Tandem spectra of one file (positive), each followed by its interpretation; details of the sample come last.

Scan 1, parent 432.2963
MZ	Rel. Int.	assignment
85.065	19	C5H9O+
97.065	18	C6H9O+
109.065	24	C7H9O+
121.065	30	C8H9O+
123.081	16
125.096	17
189.127	20	C13H17O+
207.138	100	C13H19O2+
225.149	42	C13H21O3+
383.243	22	C21H35O6+
Identity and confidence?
C22H42NO7+; most likely C22H38O7 as [M+NH4]+. No structure assigned. Retention time: 9.6 min.

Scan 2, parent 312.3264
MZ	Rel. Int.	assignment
85.065	10	C5H9O+
127.112	100	C8H15O+
155.143	32	C10H19O+
183.102	16
186.222	16	C12H28N+
195.102	14
277.180	12
277.216	12
295.191	12
312.325	66	C20H42NO+ (precursor)
What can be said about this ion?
Ion formula probably C20H42NO+. Possibly formed in the source. Retention time: 9.6 min.

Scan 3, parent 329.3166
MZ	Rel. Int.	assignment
98.984	84
174.992	8
176.989	4
268.264	100	C17H34NO+
329.317	11	C19H41N2O2+ (precursor)
Best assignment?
Tentatively N,N-dimethyl-3-(tetradecanoylamino)propan-1-amine oxide, CCCCCCCCCCCCCC(=O)NCCC[N+](C)(C)[O-] or a related isomer (C19H40N2O2, [M+H]+). Class: Fatty Acyls. Retention time: 9.5 min.
Ranked candidates for C19H40N2O2 [M+H]+: N,N-dimethyl-3-(tetradecanoylamino)propan-1-amine oxide, CCCCCCCCCCCCCC(=O)NCCC[N+](C)(C)[O-], p=70%; other, p=30%

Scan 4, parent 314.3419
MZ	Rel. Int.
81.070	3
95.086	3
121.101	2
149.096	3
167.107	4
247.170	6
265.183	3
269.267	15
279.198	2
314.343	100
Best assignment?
Ion formula C20H44NO+; adduct and structure open. A better scan would help confirm this. Retention time: 9.5 min.

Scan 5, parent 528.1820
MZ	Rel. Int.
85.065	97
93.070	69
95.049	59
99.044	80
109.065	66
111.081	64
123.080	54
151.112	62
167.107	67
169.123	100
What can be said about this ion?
Small ions: 169.123 C10H17O2+, 151.112 C10H15O+, 111.081 C7H11O+, 109.065 C7H9O+, 99.044 C5H7O2+, 95.049 C6H7O+, 93.070 C7H9+, 85.065 C5H9O+. Formula candidates: C22H30N3O12+, score 0.08. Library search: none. Retention time: 9.5 min.

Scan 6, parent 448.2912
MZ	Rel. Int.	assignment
97.065	17	C6H9O+
109.101	28	C8H13+
111.081	29	C7H11O+
139.076	64	C8H11O2+
155.107	22	C9H15O2+
157.086	100	C8H13O3+
173.118	32	C9H17O3+
199.133	68	C11H19O3+
311.186	57
355.212	46	C19H31O6+
Identity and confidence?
C22H42NO8+; most likely C22H38O8 as [M+NH4]+. No structure assigned. Retention time: 9.5 min.

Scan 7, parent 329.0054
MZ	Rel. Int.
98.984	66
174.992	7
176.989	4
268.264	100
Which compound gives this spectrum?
Ion formula probably C9H19Cl3O4P+. The selected precursor is its M+2 isotope peak. Retention time: 9.5 min.

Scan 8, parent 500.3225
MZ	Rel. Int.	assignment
85.065	44	C5H9O+
89.060	89	C4H9O2+
99.044	57	C5H7O2+
133.086	81
151.112	42	C10H15O+
167.107	42
183.102	41	C10H15O3+
239.149	100	C10H23O6+
297.137	49
371.222	86	C23H31O4+
Best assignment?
Ion formula probably C26H46NO8+. Retention time: 9.6 min.

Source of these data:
Source given for the study: environmental samples
Mass spectrometer: Q Exactive
Study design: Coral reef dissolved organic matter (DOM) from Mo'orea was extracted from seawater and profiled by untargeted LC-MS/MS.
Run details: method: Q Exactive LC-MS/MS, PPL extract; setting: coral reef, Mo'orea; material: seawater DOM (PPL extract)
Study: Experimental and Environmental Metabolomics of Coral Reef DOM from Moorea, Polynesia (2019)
